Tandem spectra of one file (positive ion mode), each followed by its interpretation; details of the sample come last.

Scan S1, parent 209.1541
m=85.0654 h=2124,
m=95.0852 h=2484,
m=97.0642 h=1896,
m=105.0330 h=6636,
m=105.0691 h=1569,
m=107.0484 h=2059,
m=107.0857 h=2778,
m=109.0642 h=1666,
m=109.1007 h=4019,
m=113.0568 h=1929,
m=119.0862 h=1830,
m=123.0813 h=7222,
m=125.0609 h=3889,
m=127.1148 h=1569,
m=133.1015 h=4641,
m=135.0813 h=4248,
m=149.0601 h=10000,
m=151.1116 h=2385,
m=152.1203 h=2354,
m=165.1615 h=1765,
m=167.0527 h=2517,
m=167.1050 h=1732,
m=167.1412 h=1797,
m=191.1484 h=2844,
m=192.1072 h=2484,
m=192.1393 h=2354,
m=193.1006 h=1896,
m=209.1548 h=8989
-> Small ions: 151.1116 C10H15O+, 133.1015 C10H13+, 109.1007 C8H13+, 107.0857 C8H11+, 105.0691 C8H9+, 95.0852 C7H11+, 85.0654 C5H9O+. tR 3.0 min.

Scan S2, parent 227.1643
m=79.0521 h=729,
m=85.0641 h=1481 (C5H9O+ loss of C8H14O2),
m=93.0696 h=1200 (C7H9+ loss of C6H14O3),
m=95.0858 h=947 (C7H11+ loss of C6H12O3),
m=98.9750 h=757,
m=99.0440 h=2634 (C5H7O2+ loss of C8H16O),
m=107.0838 h=1188,
m=109.0658 h=838,
m=109.1017 h=6074 (C8H13+ loss of C5H10O3),
m=119.0849 h=1143 (C9H11+ loss of C4H12O3),
m=121.0989 h=1188,
m=123.0804 h=3943 (C8H11O+ loss of C5H12O2),
m=125.0956 h=3496 (C8H13O+ loss of C5H10O2),
m=127.0754 h=746 (C7H11O2+ loss of C6H12O),
m=127.1106 h=3403 (C8H15O+ loss of C5H8O2),
m=133.0996 h=2360,
m=137.0956 h=1595 (C9H13O+ loss of C4H10O2),
m=139.1113 h=1154 (C9H15O+ loss of C4H8O2),
m=149.1331 h=1057 (C11H17+ loss of C2H6O3),
m=151.1123 h=6055 (C10H15O+ loss of C3H8O2),
m=152.1201 h=637,
m=167.1429 h=1212 (C11H19O+ loss of C2H4O2),
m=169.1214 h=1533 (C10H17O2+ loss of C3H6O),
m=173.1331 h=1234 (C13H17+ loss of 3 H2O),
m=191.1418 h=3352 (C13H19O+ loss of 2 H2O),
m=209.1538 h=10000 (C13H21O2+ loss of H2O),
m=210.1589 h=1727,
m=227.1644 h=1699 (C13H23O3+ (precursor))
-> Likely formula C13H22O3 ([M+H]+, ion C13H23O3+). (p = 0.90). tR 3.0 min.
Possible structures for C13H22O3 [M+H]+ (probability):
19% 6,6-dimethyl-2,5,10-undecanetrione, CC(=O)CCCC(C)(C)C(=O)CCC(C)=O
81% not listed

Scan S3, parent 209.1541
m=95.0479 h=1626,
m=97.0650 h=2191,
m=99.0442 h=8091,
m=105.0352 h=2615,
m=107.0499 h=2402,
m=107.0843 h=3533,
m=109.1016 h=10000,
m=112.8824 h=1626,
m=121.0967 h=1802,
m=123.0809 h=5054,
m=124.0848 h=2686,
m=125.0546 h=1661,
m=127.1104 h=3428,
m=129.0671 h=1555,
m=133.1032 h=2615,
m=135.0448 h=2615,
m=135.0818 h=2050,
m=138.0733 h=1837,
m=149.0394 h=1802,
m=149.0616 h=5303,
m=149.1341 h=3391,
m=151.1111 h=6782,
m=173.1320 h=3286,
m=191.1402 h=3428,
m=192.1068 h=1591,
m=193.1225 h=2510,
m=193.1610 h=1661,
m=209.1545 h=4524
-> Composition C13H21O2+; not identified further. tR 3.0 min.

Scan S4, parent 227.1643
m=81.0697 h=1219 (C6H9+ loss of C7H14O3),
m=97.0638 h=1249 (C6H9O+ loss of C7H14O2),
m=99.0442 h=912 (C5H7O2+ loss of C8H16O),
m=99.0803 h=1879 (C6H11O+ loss of C7H12O2),
m=105.0691 h=783 (C8H9+ loss of C5H14O3),
m=109.0638 h=754 (C7H9O+ loss of C6H14O2),
m=109.1007 h=10000 (C8H13+ loss of C5H10O3),
m=110.1032 h=1229,
m=119.0845 h=967 (C9H11+ loss of C4H12O3),
m=121.1020 h=1105,
m=123.0799 h=3911 (C8H11O+ loss of C5H12O2),
m=125.0951 h=1373 (C8H13O+ loss of C5H10O2),
m=127.0777 h=952,
m=127.1117 h=8794 (C8H15O+ loss of C5H8O2),
m=128.1161 h=922,
m=131.0858 h=813 (C10H11+ loss of C3H12O3),
m=133.0996 h=1145,
m=137.0975 h=813,
m=141.0917 h=1051 (C8H13O2+ loss of C5H10O),
m=149.1305 h=1825,
m=151.1107 h=4463 (C10H15O+ loss of C3H8O2),
m=167.1429 h=981 (C11H19O+ loss of C2H4O2),
m=169.1242 h=1205,
m=173.1324 h=2246 (C13H17+ loss of 3 H2O),
m=191.1414 h=3113,
m=209.1550 h=8555,
m=210.1581 h=1145,
m=227.1646 h=2405 (C13H23O3+ (precursor))
-> Likely formula C13H22O3 ([M+H]+, ion C13H23O3+). (p = 0.90). tR 3.0 min.
Possible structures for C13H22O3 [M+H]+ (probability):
19% 6,6-dimethyl-2,5,10-undecanetrione, CC(=O)CCCC(C)(C)C(=O)CCC(C)=O
81% not listed

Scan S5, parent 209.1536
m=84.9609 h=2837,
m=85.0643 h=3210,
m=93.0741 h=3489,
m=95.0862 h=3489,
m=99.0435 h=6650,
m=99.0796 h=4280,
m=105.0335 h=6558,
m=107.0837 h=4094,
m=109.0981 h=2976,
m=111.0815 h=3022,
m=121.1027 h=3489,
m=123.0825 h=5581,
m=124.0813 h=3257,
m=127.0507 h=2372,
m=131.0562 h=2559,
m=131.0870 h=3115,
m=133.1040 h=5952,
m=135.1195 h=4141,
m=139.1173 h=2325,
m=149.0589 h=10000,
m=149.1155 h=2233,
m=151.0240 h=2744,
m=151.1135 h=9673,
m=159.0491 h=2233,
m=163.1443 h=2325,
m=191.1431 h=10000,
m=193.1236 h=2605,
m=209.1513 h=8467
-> Mass differences fit H2O to 191.1431. tR 3.0 min.

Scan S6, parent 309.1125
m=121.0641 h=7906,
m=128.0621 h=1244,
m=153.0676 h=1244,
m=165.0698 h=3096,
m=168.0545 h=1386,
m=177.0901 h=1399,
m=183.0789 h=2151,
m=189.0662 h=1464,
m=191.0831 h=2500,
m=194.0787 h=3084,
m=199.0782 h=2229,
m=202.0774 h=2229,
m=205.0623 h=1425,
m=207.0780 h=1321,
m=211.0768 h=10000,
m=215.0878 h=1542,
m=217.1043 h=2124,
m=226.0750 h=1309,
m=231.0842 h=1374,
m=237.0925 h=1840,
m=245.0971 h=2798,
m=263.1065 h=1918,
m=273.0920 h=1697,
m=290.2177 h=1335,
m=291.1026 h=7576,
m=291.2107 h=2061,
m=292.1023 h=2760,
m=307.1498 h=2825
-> Tentative composition C19H17O4+. Possibly formed in the source. tR 3.0 min.

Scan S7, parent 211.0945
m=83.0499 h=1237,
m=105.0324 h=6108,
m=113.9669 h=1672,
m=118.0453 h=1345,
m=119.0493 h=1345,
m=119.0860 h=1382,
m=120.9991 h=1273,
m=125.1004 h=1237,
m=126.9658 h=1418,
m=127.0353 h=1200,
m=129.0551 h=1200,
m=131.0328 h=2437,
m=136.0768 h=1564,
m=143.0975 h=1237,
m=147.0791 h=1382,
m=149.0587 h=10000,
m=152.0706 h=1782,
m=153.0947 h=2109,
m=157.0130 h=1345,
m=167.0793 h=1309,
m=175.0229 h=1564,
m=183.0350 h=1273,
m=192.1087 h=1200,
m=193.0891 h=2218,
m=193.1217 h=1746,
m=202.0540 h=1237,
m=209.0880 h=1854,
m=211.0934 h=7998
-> Tentative composition C9H16NaO4+. A better scan would help confirm this. tR 3.0 min.

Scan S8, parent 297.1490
m=99.0433 h=1471 (C5H7O2+ loss of C14H14O),
m=99.0795 h=1653 (C6H11O+ loss of C13H10O2),
m=153.0703 h=1436 (C12H9+ loss of C7H12O3),
m=165.0710 h=3052,
m=166.0779 h=1436 (C13H10+•),
m=168.0574 h=1562 (C12H8O+•),
m=183.0806 h=2407 (C13H11O+ loss of C6H10O2),
m=189.0679 h=2461,
m=190.0773 h=1254 (C15H10+•),
m=191.0844 h=1407 (C15H11+ loss of C4H10O3),
m=194.0709 h=2498,
m=195.0773 h=2371,
m=199.0773 h=1553,
m=209.0961 h=1599 (C15H13O+ loss of C4H8O2),
m=210.0679 h=2262 (C14H10O2+•),
m=211.0767 h=7158,
m=218.0706 h=1299,
m=219.0797 h=5176 (C16H11O+ loss of C3H10O2),
m=223.0734 h=5176,
m=233.0961 h=2517 (C17H13O+ loss of C2H8O2),
m=237.0904 h=6528 (C16H13O2+ loss of C3H8O),
m=238.0967 h=2025,
m=250.0969 h=1407,
m=251.1090 h=1290,
m=261.1241 h=2117,
m=279.1384 h=9517 (C19H19O2+ loss of H2O),
m=280.1412 h=2234,
m=297.1482 h=10000 (C19H21O3+ (precursor))
-> Likely formula C19H20O3 ([M+H]+, ion C19H21O3+). (p = 0.82). tR 3.0 min.

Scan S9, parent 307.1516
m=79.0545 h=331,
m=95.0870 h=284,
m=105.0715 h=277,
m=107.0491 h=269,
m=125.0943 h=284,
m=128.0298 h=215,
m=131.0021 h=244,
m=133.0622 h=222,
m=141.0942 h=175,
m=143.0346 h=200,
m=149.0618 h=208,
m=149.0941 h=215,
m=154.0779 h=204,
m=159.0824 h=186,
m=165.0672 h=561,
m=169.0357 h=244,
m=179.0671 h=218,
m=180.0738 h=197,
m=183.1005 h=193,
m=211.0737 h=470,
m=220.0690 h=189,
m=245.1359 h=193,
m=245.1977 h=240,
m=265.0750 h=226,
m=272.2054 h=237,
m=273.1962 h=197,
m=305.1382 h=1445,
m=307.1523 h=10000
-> Tentative composition C15H24NaO5+. tR 3.0 min.

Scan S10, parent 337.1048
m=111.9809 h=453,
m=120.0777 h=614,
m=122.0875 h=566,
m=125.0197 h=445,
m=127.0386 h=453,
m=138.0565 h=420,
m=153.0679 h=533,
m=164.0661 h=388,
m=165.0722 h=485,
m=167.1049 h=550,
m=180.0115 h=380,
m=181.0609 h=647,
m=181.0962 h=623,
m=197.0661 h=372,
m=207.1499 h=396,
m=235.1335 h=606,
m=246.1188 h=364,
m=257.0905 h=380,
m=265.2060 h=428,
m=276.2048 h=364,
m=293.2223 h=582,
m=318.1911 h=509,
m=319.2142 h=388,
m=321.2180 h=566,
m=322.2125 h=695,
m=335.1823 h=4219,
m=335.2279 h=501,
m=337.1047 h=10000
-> Tentative composition C18H18NaO5+. A better scan would help confirm this. tR 3.0 min.

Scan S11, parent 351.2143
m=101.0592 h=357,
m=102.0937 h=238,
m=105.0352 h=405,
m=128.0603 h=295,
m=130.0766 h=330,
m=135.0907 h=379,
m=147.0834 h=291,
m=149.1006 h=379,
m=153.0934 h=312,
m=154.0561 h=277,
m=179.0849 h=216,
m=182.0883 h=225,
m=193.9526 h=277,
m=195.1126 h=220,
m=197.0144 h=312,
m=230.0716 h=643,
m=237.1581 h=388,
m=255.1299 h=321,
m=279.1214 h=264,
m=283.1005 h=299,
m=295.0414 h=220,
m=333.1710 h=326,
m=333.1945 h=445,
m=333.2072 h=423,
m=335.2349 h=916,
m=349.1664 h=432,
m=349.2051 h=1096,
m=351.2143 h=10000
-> Tentative composition C18H32NaO5+. This ion alone may not settle the call. tR 3.1 min.

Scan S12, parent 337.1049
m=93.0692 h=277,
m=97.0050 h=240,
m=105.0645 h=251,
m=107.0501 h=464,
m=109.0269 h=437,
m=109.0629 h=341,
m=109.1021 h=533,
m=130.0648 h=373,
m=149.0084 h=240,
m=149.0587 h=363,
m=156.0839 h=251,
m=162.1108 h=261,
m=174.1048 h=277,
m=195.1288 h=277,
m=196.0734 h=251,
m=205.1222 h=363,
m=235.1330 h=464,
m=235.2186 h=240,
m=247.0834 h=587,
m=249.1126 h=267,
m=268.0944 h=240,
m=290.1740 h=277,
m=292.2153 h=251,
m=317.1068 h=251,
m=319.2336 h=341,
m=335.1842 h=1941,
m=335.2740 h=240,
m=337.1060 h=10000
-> Small ions: 130.0648 C9H8N+, 93.0692 C7H9+. Often a marker: 130.0648 (indole methylene); isomers are possible. tR 3.2 min.

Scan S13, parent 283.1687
m=105.0344 h=552,
m=105.0701 h=795 (C8H9+ loss of C11H14O2),
m=107.0495 h=10000 (C7H7O+ loss of C12H16O),
m=108.0499 h=607,
m=112.0732 h=480,
m=117.0657 h=759,
m=133.0641 h=1215 (C9H9O+ loss of C10H14O),
m=134.0672 h=626,
m=147.0789 h=1754,
m=149.1052 h=474,
m=152.1300 h=801,
m=165.0684 h=680,
m=165.1354 h=504,
m=183.0797 h=626 (C13H11O+ loss of C6H12O),
m=187.1122 h=558 (C13H15O+ loss of C6H8O),
m=207.0825 h=510,
m=211.0769 h=1652,
m=223.1358 h=492,
m=225.0962 h=565,
m=227.1349 h=516,
m=241.0775 h=461,
m=247.1342 h=516,
m=248.1408 h=552,
m=263.2109 h=1488,
m=264.2162 h=516,
m=281.1449 h=692,
m=281.1786 h=486,
m=281.2216 h=2957
-> Tentative composition C19H23O2+. (p = 0.61). tR 3.2 min.

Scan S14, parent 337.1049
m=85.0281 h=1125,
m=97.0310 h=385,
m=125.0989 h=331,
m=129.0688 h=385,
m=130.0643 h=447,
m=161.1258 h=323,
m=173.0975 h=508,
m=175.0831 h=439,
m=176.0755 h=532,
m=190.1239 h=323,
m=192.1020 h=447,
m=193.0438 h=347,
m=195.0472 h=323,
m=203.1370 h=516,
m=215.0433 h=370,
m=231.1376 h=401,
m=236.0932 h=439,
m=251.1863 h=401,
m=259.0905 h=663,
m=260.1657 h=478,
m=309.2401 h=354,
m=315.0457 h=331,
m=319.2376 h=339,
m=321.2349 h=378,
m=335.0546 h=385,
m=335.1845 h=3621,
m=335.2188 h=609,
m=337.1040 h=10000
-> Tentative composition C18H18NaO5+. A better scan would help confirm this. tR 3.2 min.

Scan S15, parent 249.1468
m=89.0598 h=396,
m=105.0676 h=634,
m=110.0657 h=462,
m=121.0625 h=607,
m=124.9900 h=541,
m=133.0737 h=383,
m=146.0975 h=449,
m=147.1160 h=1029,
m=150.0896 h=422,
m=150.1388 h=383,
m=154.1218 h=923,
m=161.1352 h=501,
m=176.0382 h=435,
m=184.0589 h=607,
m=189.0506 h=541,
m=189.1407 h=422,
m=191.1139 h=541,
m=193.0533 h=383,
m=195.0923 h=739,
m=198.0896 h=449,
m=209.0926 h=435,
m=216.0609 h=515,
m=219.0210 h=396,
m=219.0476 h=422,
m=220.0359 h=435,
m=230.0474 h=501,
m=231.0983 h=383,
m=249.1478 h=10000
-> Small ions: 147.1160 C11H15+, 89.0598 C4H9O2+. Often a marker: 89.0598 (polyethylene glycol unit); isomers are possible. tR 3.2 min.

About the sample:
Source: Homo sapiens
MS platform: maXis
This injection: material: stool; clinical group: vaginal birth; treatment: antibiotic use within <1 month; extract: 90% EtOH
Dataset: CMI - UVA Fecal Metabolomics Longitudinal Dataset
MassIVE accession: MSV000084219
